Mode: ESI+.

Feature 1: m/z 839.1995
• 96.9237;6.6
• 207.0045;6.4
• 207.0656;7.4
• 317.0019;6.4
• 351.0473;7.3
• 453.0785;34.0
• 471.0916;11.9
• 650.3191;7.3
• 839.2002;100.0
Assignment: Tentatively 7-O-(6-sinapoylglucosyl)isoorientin, COc1cc(C=CC(=O)OCC2OC(Oc3cc4oc(-c5ccc(O)c(O)c5)cc(=O)c4c(O)c3C3OC(CO)C(O)C(O)C3O)C(O)C(O)C2O)cc(OC)c1O or a related isomer (C38H40O20, [M+Na]+). Confidence 0.51. Eluted at 2.4 min.
Structure candidates for C38H40O20 [M+Na]+, most likely first: COc1cc(C=CC(=O)OCC2OC(Oc3c(-c4ccc(O)cc4)oc4cc(OC5OC(CO)C(O)C(O)C5O)cc(O)c4c3=O)C(O)C(O)C2O)cc(OC)c1O 0.16; 7-O-(6-sinapoylglucosyl)isoorientin, COc1cc(C=CC(=O)OCC2OC(Oc3cc4oc(-c5ccc(O)c(O)c5)cc(=O)c4c(O)c3C3OC(CO)C(O)C(O)C3O)C(O)C(O)C2O)cc(OC)c1O 0.07; COc1cc(C=CC(=O)OCC2OC(Oc3cc(O)c4c(=O)c(OC5OC(CO)C(O)C(O)C5O)c(-c5ccc(O)cc5)oc4c3)C(O)C(O)C2O)cc(OC)c1O 0.05; none of these 0.72

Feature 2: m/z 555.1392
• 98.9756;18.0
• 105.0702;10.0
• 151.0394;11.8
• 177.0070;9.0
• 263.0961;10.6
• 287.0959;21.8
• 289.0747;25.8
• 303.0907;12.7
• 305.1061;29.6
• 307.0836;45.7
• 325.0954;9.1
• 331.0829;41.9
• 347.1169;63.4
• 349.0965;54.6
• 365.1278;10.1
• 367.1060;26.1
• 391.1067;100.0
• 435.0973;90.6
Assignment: By mass alone: 105.0702 C8H9+. Formula candidates: C22H27N4O11S+ (score 0.12, explains 93%). Eluted at 2.9 min.

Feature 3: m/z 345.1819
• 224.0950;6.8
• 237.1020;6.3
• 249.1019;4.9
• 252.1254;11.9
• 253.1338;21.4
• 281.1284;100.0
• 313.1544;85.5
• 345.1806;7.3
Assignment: Precursor loses CH4O to 313.1544. Ion C19H25N2O4+, likely [M+H]+ of C19H24N2O4; structure open. Confidence 0.86. Eluted at 3.0 min.

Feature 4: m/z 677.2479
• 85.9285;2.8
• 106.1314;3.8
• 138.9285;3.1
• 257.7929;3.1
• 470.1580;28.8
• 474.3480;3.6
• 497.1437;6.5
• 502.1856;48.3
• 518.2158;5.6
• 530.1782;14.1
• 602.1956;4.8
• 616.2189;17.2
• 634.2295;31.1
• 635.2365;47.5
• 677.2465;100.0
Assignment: Precursor loses C2H2O to 635.2365. Formula candidates: C37H38N2NaO9+ (score 0.24, explains 77%). Eluted at 4.2 min.

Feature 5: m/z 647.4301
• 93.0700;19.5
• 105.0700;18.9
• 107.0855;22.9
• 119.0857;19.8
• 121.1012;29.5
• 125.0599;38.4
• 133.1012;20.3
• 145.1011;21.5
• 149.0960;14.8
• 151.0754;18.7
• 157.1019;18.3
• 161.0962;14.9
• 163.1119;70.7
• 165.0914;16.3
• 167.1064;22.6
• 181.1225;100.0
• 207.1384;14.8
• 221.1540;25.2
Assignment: By mass alone: 163.1119 C11H15O+, 145.1011 C11H13+, 133.1012 C10H13+, 125.0599 C7H9O2+, 121.1012 C9H13+, 119.0857 C9H11+, 107.0855 C8H11+, 93.0700 C7H9+. Formula candidates: C41H59O6+ (score 0.37, explains 100%). Eluted at 5.2 min.

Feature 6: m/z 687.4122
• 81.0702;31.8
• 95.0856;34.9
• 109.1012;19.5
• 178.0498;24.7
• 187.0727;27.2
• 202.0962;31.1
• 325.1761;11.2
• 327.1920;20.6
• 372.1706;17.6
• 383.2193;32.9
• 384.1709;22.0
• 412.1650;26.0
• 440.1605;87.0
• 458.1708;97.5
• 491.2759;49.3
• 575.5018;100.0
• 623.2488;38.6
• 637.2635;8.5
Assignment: By mass alone: 109.1012 C8H13+, 95.0856 C7H11+, 81.0702 C6H9+. Eluted at 5.3 min.

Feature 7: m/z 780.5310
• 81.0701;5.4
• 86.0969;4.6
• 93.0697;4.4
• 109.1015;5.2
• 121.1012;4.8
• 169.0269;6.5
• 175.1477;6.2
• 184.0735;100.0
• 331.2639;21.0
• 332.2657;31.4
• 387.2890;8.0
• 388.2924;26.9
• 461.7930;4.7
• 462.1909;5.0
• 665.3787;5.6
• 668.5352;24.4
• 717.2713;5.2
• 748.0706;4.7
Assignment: By mass alone: 109.1015 C8H13+, 81.0701 C6H9+. Eluted at 6.7 min.

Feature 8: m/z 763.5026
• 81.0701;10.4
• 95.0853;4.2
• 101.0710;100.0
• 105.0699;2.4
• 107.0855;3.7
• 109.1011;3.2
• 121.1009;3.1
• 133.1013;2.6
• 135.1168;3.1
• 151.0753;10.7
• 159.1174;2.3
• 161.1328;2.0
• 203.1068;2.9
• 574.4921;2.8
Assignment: By mass alone: 101.0710 C4H9N2O+, 81.0701 C6H9+. Eluted at 7.6 min.

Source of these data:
Organism: Cucumis melo (melon)
Instrument: Q Exactive
Time: 5 days
Treatment: co-inoculation Pseudomonas chlororaphis 1606 + Bacillus subtilis triple mutant
Material: leaves
Data set: bacterized leaves
Tags: Leaves changes after bacterization
